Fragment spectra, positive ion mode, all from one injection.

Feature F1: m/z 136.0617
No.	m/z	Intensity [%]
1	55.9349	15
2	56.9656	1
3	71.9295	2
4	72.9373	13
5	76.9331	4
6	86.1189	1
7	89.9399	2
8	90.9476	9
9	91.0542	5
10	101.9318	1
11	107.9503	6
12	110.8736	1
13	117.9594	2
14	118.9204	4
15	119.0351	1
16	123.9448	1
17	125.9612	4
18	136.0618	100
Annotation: Reads as inorganic or metal-containing ion. It comes off at 50 s.

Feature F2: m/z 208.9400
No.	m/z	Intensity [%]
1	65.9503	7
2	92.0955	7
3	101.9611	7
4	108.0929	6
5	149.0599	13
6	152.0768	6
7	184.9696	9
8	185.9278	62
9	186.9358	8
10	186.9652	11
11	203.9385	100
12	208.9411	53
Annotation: Reads as inorganic or metal-containing ion. It comes off at 42 s.

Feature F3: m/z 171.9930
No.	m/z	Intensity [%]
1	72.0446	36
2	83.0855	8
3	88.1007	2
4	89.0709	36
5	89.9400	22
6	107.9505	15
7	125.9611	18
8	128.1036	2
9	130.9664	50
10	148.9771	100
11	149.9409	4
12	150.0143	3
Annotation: Reads as inorganic or metal-containing ion. It comes off at 71 s.

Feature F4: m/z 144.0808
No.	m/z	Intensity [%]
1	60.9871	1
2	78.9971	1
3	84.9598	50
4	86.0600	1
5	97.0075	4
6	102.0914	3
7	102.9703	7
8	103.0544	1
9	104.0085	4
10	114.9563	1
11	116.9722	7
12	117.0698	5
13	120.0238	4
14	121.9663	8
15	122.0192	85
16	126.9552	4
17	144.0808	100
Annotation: Ion formula probably C10H10N+. Possibly formed in the source. Much of the strong signal is not assigned to this ion. It comes off at 50 s.

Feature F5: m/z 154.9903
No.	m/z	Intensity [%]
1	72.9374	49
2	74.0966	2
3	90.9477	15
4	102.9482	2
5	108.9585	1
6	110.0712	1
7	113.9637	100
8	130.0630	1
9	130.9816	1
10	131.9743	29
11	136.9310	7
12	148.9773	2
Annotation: Reads as inorganic or metal-containing ion. It comes off at 38 s.

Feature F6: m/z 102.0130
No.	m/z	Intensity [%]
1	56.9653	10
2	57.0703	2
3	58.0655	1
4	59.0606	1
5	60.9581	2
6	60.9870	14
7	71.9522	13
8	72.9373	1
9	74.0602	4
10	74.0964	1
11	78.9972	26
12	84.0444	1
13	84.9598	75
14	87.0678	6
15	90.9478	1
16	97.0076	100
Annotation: Reads as inorganic or metal-containing ion. It comes off at 54 s.

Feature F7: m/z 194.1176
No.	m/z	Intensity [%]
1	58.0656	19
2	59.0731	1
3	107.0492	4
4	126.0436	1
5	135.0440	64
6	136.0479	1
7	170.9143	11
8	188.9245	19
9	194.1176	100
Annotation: Tentatively (4-carboxyphenyl)methyl-trimethylazanium, C[N+](C)(C)Cc1ccc(C(=O)O)cc1 or a related isomer (C11H16NO2, [M]+). Likely class: Benzene and substituted derivatives. It comes off at 44 s.
Structure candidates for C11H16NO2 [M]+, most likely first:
  (4-carboxyphenyl)methyl-trimethylazanium, C[N+](C)(C)Cc1ccc(C(=O)O)cc1, p=39%
  (3-carboxyphenyl)methyl-trimethylazanium, C[N+](C)(C)Cc1cccc(C(=O)O)c1, p=3%
  not listed, p=58%
Fragment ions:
  58.0656 C3H8N+
  107.0492 C7H7O+ (C4H9NO lost)
  135.0440 C8H7O2+ (C3H9N lost)
  194.1176 C11H16NO2+ precursor

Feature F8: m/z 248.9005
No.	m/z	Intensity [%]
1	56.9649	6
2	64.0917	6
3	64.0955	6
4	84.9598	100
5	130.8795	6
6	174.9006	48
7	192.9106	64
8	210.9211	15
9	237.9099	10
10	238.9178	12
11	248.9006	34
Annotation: Reads as inorganic or metal-containing ion. It comes off at 68 s.

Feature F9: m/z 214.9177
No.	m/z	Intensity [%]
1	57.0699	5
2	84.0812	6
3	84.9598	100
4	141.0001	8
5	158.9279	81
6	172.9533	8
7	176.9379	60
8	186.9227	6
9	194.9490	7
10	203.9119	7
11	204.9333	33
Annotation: Reads as inorganic or metal-containing ion. It comes off at 38 s.

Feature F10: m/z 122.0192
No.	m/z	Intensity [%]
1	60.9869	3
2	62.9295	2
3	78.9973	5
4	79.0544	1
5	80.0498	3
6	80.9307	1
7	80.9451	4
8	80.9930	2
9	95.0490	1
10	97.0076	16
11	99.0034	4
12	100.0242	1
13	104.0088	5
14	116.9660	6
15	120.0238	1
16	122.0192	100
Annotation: Mass differences fit H2O to 104.0088. It comes off at 59 s.

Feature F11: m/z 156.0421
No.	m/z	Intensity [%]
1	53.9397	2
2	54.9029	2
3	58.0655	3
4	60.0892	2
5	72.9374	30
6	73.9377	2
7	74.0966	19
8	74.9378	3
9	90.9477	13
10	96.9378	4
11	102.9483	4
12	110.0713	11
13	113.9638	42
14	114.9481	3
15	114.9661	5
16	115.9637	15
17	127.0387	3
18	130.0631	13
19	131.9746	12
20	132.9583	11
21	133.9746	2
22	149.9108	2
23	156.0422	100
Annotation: Reads as inorganic or metal-containing ion. A better scan would help confirm this. It comes off at 46 s.

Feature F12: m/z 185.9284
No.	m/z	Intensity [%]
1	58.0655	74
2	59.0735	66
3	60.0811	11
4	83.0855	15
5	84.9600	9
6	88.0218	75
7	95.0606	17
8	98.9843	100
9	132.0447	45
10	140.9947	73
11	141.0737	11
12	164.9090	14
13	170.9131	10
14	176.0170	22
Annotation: Reads as inorganic or metal-containing ion. A better scan would help confirm this. It comes off at 36 s.

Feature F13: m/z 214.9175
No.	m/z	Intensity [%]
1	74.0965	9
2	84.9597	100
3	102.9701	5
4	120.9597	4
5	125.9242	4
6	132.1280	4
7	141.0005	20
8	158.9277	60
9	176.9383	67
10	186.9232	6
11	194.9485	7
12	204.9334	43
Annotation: Reads as inorganic or metal-containing ion. It comes off at 71 s.

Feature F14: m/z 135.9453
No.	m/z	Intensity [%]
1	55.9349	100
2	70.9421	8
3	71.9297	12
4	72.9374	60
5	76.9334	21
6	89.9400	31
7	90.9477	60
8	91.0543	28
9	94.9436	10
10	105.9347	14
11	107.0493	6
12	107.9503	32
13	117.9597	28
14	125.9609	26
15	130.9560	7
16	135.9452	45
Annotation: Reads as inorganic or metal-containing ion. It comes off at 68 s.

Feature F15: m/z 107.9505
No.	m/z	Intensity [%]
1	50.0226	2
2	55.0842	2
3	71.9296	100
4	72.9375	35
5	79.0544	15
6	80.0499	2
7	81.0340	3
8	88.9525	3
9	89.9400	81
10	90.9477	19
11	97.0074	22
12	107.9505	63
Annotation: Reads as inorganic or metal-containing ion. It comes off at 36 s.

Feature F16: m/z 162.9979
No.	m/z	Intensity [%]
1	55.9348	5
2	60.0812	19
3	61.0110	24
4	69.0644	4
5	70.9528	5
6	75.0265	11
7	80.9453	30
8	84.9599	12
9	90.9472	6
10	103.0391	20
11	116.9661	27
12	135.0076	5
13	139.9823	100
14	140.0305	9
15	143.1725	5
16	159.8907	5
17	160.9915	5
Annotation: Reads as inorganic or metal-containing ion. It comes off at 56 s.

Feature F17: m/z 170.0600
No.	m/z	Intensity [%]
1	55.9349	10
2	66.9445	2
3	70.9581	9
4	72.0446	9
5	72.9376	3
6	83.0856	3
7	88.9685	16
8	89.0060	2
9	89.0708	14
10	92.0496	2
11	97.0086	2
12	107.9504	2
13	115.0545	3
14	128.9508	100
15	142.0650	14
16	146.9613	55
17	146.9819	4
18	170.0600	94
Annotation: Ion formula C11H8NO+; adduct and structure open. Much of the strong signal is not assigned to this ion. It comes off at 49 s.

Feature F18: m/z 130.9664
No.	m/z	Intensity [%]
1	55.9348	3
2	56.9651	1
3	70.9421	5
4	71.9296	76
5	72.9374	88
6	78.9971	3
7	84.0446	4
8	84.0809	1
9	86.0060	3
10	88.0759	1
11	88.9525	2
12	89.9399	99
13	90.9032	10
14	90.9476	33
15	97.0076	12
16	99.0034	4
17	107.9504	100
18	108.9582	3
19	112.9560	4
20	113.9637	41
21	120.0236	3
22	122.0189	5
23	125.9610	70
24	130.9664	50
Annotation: Reads as iron adduct ion (FeC2H5NO2+). It comes off at 63 s.

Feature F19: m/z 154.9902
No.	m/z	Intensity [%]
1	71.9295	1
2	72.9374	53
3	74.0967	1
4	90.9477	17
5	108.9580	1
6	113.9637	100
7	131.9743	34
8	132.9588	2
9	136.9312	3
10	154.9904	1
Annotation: Reads as inorganic or metal-containing ion. It comes off at 68 s.

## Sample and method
Species: Mus musculus
Instrument: Q Exactive
Preparation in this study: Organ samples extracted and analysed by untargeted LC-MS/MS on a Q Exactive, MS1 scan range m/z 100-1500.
Sex: female
Material: lung
Dataset: ABX 3D Mouse Plates 22-28
